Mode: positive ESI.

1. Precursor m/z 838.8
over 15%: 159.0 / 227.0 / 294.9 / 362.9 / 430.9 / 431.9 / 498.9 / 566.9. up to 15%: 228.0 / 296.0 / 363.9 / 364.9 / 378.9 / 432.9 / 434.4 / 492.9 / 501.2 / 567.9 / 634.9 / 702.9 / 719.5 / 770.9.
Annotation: Likely salt cluster ion: C12H12O24Na13+. Estimated probability 0.71. tR 11.5 min.

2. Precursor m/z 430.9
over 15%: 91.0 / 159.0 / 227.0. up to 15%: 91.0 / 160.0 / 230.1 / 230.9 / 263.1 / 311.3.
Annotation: Reads as inorganic or metal-containing ion. A better scan would help confirm this. Estimated probability 0.58. tR 11.6 min.

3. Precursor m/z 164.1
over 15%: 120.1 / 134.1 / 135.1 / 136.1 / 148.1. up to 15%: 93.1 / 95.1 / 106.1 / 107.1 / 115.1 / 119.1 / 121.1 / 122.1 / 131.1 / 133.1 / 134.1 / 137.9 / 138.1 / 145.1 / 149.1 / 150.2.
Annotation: Best ion formula, uncertain: C11H18N+. tR 11.6 min.

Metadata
Organism listed for the study: Scleractinia
MS platform: maXis
Preparation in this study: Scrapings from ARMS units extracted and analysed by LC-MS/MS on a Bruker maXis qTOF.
This injection: material: ARMS unit scrapings; setting: coral reef with pH gradient, Papua New Guinea; method: maXis qTOF LC-MS
Study: Papua New Guinea pH gradient ARMS
Accession: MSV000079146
